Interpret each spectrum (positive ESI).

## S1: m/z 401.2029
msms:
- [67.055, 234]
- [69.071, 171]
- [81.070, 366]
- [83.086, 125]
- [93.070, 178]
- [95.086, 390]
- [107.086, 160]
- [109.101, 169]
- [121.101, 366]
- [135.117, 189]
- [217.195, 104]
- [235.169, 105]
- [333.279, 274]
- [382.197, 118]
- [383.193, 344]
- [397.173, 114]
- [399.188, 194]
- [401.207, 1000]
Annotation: Losses from the precursor: H2O to 383.193. Formula candidates: C17H29N4O7+ 0.51. The first would be C17H28N4O7 as [M+H]+. Assuming C17H29N4O7+: main product ions: 383.193 C17H27N4O6+, 135.117 C10H15+, 121.101 C9H13+, 109.101 C8H13+, 107.086 C8H11+, 95.086 C7H11+, 93.070 C7H9+, 83.086 C6H11+, 81.070 C6H9+, 69.071 C5H9+, 67.055 C5H7+. RT = 2285 s

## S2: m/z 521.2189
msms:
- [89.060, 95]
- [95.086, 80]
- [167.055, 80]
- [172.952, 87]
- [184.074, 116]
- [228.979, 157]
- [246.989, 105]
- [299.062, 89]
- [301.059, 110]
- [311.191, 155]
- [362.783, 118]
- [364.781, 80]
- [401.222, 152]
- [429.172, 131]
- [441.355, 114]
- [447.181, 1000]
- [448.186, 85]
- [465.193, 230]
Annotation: By mass alone: 95.086 C7H11+, 89.060 C4H9O2+. RT = 2285 s

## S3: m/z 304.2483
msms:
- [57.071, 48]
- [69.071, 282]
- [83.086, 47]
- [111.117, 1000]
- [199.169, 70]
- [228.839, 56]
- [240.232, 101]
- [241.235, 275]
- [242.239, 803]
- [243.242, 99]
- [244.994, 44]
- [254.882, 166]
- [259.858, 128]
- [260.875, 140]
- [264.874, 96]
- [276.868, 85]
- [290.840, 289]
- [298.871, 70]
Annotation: [M+NH4]+ of C16H30O4; best candidate, uncertain: 2,2,4-Trimethyl-1,3-pentadienol diisobutyrate, CC(C)C(=O)OCC(C)(C)C(OC(=O)C(C)C)C(C)C. RT = 2287 s

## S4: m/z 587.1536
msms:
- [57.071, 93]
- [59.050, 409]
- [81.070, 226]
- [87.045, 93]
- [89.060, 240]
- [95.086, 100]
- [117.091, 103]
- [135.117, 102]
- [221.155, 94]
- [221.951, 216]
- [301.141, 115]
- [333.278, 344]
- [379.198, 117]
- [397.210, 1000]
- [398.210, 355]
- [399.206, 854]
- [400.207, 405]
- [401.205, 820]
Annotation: By mass alone: 135.117 C10H15+, 117.091 C6H13O2+, 95.086 C7H11+, 89.060 C4H9O2+, 87.045 C4H7O2+, 81.070 C6H9+, 59.050 C3H7O+, 57.071 C4H9+. Often a marker: 89.060 (polyethylene glycol unit); isomers are possible. RT = 2288 s

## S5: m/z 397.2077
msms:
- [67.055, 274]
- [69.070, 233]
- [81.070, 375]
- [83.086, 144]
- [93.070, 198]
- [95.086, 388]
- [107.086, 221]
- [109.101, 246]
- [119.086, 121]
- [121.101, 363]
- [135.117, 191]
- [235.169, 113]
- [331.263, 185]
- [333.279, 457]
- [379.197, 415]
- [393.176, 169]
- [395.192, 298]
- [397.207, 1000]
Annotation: Losses from the precursor: H2O to 379.197. By mass alone: 135.117 C10H15+, 121.101 C9H13+, 119.086 C9H11+, 109.101 C8H13+, 107.086 C8H11+, 95.086 C7H11+, 93.070 C7H9+, 83.086 C6H11+, 81.070 C6H9+, 69.070 C5H9+, 67.055 C5H7+. RT = 2289 s

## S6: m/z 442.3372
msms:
- [57.034, 61, "C3H5O+"]
- [57.071, 58, "C4H9+"]
- [59.050, 1000, "C3H7O+"]
- [66.910, 94]
- [69.070, 50, "C5H9+"]
- [81.070, 87, "C6H9+"]
- [86.097, 96]
- [90.977, 100]
- [95.086, 42, "C7H11+"]
- [104.107, 60]
- [115.075, 37]
- [117.091, 291, "C6H13O2+"]
- [139.015, 66]
- [144.997, 50, "CH5O8+"]
- [175.133, 58, "C9H19O3+"]
- [184.073, 85]
- [251.075, 70]
- [265.092, 34]
Annotation: Likely PPG (7), CC(O)COC(C)COC(C)COC(C)COC(C)COC(C)COC(C)CO or a close isomer (C21H44O8, [M+NH4]+). Class: Organooxygen compounds. RT = 2290 s.
Possible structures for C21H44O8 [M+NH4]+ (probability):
- PPG (7), CC(O)COC(C)COC(C)COC(C)COC(C)COC(C)COC(C)CO: 33%
- CC(O)COCC(C)OCC(C)OCC(C)OCC(C)OCC(C)OCC(C)O: 6%
- not listed: 61%

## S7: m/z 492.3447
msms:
- [67.037, 20]
- [81.070, 35]
- [95.086, 33]
- [97.101, 21]
- [109.101, 21]
- [155.010, 63, "C3H8O5P+"]
- [320.331, 1000, "C22H42N+"]
- [321.334, 115]
- [338.341, 462, "C22H44NO+"]
- [339.345, 59]
- [418.308, 114, "C22H45NO4P+"]
- [474.334, 111, "C25H49NO5P+"]
- [492.345, 73, "C25H51NO6P+ (precursor)"]
Annotation: Likely the lipid LPE O-20:2 (C25H50NO6P, [M+H]+). RT = 2290 s

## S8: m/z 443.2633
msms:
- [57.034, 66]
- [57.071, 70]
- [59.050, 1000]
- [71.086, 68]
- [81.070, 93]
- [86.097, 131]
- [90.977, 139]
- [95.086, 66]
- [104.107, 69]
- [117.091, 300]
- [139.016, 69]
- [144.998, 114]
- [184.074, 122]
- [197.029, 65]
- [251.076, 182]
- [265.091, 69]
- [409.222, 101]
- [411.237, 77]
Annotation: By mass alone: 117.091 C6H13O2+, 104.107 C5H14NO+, 95.086 C7H11+, 86.097 C5H12N+, 81.070 C6H9+, 71.086 C5H11+, 59.050 C3H7O+, 57.071 C4H9+, 57.034 C3H5O+. RT = 2291 s

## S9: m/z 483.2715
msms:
- [57.034, 102, "C3H5O+"]
- [57.071, 63, "C4H9+"]
- [59.050, 1000, "C3H7O+"]
- [69.071, 46, "C5H9+"]
- [71.086, 52, "C5H11+"]
- [81.070, 56, "C6H9+"]
- [83.086, 59, "C6H11+"]
- [89.060, 92, "C4H9O2+"]
- [90.977, 47]
- [95.086, 61, "C7H11+"]
- [97.102, 44, "C7H13+"]
- [101.060, 163, "C5H9O2+"]
- [104.107, 82]
- [117.091, 232, "C6H13O2+"]
- [121.101, 40]
- [133.086, 55, "C6H13O3+"]
- [311.258, 491, "C19H35O3+"]
- [341.305, 104, "C21H41O3+"]
Annotation: Ion C22H44O9P+, likely [M+H]+ of C22H43O9P; structure open. Class: Glycerophospholipids. RT = 2294 s

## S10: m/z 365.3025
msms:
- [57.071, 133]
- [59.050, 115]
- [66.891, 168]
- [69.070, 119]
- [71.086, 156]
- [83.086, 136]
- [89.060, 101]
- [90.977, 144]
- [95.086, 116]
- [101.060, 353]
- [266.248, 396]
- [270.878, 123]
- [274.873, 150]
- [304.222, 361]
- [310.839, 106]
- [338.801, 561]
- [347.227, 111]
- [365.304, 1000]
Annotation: Tentative composition C21H42NaO3+. RT = 2295 s

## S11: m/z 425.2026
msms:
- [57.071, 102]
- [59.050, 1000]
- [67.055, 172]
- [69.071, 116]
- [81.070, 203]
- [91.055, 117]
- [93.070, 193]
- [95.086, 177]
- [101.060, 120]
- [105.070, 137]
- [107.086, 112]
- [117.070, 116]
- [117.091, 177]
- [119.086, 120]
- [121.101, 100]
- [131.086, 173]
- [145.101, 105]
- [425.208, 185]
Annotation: Formula candidates: C18H33O11+ 0.64; C19H29N4O7+ 0.34. The first would be C18H32O11 as [M+H]+. Assuming C18H33O11+: fragment formulas: 145.101 C11H13+, 131.086 C10H11+, 121.101 C9H13+, 119.086 C9H11+, 117.091 C6H13O2+, 117.070 C9H9+, 107.086 C8H11+, 105.070 C8H9+, 101.060 C5H9O2+, 95.086 C7H11+, 93.070 C7H9+, 91.055 C7H7+, 81.070 C6H9+, 69.071 C5H9+, 67.055 C5H7+, 59.050 C3H7O+, 57.071 C4H9+. RT = 2296 s

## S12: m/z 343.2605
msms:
- [57.071, 86, "C4H9+"]
- [67.055, 57, "C5H7+"]
- [75.027, 84]
- [75.045, 65, "C3H7O2+"]
- [77.042, 107]
- [81.070, 70, "C6H9+"]
- [83.086, 59, "C6H11+"]
- [91.058, 200]
- [93.037, 257]
- [95.086, 68, "C7H11+"]
- [97.102, 64, "C7H13+"]
- [105.073, 88]
- [243.084, 57]
- [274.871, 60]
- [282.243, 1000, "C17H32NO2+"]
- [282.278, 96]
- [283.246, 79]
- [333.249, 112]
Annotation: Tentative composition C18H35N2O4+. RT = 2296 s

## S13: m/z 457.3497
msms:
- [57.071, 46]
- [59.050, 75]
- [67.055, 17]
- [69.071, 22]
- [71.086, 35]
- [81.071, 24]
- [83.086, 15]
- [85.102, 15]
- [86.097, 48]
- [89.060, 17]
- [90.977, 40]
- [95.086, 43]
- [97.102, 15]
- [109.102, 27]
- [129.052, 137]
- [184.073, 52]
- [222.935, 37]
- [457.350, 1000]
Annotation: By mass alone: 109.102 C8H13+, 97.102 C7H13+, 95.086 C7H11+, 89.060 C4H9O2+, 86.097 C5H12N+, 85.102 C6H13+, 83.086 C6H11+, 81.071 C6H9+, 71.086 C5H11+, 69.071 C5H9+, 67.055 C5H7+, 59.050 C3H7O+, 57.071 C4H9+. RT = 2298 s

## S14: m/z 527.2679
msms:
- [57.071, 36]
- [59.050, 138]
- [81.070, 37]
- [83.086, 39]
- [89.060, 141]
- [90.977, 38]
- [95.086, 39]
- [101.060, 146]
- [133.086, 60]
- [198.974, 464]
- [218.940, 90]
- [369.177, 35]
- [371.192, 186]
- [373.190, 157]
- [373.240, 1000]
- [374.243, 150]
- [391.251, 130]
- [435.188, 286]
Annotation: Tentative composition C29H45KO4P+. Another ion of the same compound would help confirm this. RT = 2301 s

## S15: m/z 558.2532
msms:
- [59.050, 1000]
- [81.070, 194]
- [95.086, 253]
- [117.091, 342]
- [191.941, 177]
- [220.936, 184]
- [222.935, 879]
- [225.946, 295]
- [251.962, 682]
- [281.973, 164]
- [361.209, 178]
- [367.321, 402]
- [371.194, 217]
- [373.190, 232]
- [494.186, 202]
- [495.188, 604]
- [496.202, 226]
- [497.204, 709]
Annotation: By mass alone: 117.091 C6H13O2+, 95.086 C7H11+, 81.070 C6H9+, 59.050 C3H7O+. RT = 2303 s

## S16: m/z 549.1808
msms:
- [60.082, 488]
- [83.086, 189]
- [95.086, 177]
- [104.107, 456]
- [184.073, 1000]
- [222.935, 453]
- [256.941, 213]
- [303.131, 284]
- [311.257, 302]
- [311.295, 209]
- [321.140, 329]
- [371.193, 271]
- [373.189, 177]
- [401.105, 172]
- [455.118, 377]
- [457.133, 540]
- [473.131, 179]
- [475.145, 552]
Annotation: By mass alone: 104.107 C5H14NO+, 95.086 C7H11+, 83.086 C6H11+, 60.082 C3H10N+. Often a marker: 104.107 (choline); isomers are possible. RT = 2303 s

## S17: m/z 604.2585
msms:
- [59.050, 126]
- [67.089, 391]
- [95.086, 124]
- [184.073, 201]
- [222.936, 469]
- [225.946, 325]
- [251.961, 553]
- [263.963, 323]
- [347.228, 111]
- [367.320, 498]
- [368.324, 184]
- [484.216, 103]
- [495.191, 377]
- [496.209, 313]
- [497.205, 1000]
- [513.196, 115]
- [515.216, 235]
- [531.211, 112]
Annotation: Losses from the precursor: C3H9NO2 to 513.196. By mass alone: 95.086 C7H11+, 59.050 C3H7O+. RT = 2304 s

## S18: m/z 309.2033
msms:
- [57.034, 46, "C3H5O+"]
- [57.071, 49, "C4H9+"]
- [59.050, 562, "C3H7O+"]
- [69.071, 101, "C5H9+"]
- [71.086, 29, "C5H11+"]
- [81.071, 48, "C6H9+"]
- [83.086, 94, "C6H11+"]
- [95.086, 65, "C7H11+"]
- [97.102, 104, "C7H13+"]
- [109.102, 43, "C8H13+"]
- [111.042, 40, "C4H8NaO2+"]
- [111.117, 78, "C8H15+"]
- [117.091, 91, "C6H13O2+"]
- [181.085, 48]
- [221.151, 61, "C12H22NaO2+"]
- [273.257, 48]
- [294.836, 54]
- [309.203, 1000, "C16H30NaO4+ (precursor)"]
Annotation: Tentative composition C16H30NaO4+. RT = 2305 s.
Possible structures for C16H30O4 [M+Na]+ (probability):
- 3-butanoyloxydodecanoic acid, CCCCCCCCCC(CC(=O)O)OC(=O)CCC: 20%
- not listed: 80%

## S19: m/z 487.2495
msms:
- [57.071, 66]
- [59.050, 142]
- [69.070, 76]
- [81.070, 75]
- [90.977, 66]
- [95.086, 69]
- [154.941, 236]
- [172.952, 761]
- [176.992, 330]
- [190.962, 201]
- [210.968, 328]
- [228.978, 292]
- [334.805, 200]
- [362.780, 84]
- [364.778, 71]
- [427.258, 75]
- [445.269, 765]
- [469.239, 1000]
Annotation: Losses from the precursor: H2O to 469.239. By mass alone: 95.086 C7H11+, 81.070 C6H9+, 69.070 C5H9+, 59.050 C3H7O+, 57.071 C4H9+. RT = 2307 s

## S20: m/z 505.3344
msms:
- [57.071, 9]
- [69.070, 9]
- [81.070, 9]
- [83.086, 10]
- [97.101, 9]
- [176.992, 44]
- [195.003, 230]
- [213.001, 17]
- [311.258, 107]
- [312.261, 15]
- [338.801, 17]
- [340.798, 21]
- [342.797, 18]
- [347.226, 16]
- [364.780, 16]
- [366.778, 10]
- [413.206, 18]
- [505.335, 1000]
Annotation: Ion formula C24H50NaO9+; adduct and structure open. Another ion of the same compound would help confirm this. RT = 2308 s

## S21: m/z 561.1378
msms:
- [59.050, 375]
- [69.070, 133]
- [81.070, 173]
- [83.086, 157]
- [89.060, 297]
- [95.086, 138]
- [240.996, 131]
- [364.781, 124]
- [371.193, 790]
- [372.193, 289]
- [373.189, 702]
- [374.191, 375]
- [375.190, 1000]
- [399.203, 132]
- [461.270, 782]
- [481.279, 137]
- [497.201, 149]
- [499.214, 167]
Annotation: By mass alone: 95.086 C7H11+, 89.060 C4H9O2+, 83.086 C6H11+, 81.070 C6H9+, 69.070 C5H9+, 59.050 C3H7O+. Often a marker: 89.060 (polyethylene glycol unit); isomers are possible. RT = 2308 s

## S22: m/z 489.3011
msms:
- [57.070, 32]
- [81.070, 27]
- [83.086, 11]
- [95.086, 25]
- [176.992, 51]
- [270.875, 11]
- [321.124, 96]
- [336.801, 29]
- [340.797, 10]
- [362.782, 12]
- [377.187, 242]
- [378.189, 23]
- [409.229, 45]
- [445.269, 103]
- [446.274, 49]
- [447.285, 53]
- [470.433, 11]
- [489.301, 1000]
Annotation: By mass alone: 95.086 C7H11+, 81.070 C6H9+, 57.070 C4H9+. RT = 2312 s

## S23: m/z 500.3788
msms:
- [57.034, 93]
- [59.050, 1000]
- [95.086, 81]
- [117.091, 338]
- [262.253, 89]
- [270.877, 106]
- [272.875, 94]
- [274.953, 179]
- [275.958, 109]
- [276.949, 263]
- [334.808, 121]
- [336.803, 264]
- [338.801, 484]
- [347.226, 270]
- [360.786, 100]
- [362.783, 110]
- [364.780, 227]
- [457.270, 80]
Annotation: Likely PPG (8), CC(O)COC(C)COC(C)COC(C)COC(C)COC(C)COC(C)COC(C)CO (C24H50O9, [M+NH4]+). Some main peaks are unassigned, so the spectrum may be mixed. RT = 2313 s

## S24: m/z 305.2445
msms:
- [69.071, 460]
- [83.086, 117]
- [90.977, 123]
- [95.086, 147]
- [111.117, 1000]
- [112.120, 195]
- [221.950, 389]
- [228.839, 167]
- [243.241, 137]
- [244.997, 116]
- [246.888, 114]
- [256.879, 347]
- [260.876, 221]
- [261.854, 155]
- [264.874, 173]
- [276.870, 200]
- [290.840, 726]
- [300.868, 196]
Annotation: By mass alone: 111.117 C8H15+, 95.086 C7H11+, 83.086 C6H11+, 69.071 C5H9+. RT = 2314 s

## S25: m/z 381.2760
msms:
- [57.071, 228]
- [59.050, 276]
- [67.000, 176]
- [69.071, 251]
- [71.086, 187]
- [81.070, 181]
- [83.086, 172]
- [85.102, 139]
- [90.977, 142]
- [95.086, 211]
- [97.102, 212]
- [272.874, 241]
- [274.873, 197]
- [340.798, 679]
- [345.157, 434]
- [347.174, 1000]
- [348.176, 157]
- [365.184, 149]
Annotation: By mass alone: 97.102 C7H13+, 95.086 C7H11+, 85.102 C6H13+, 83.086 C6H11+, 81.070 C6H9+, 71.086 C5H11+, 69.071 C5H9+, 59.050 C3H7O+. RT = 2314 s

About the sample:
Organism: Bathymodiolus azoricus
Mass spectrometer: Q Exactive
Preparation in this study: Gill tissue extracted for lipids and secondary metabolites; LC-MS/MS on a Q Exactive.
Material: gill tissue
Dataset: Bathymodiolus comp
Keywords: metabolomics
MassIVE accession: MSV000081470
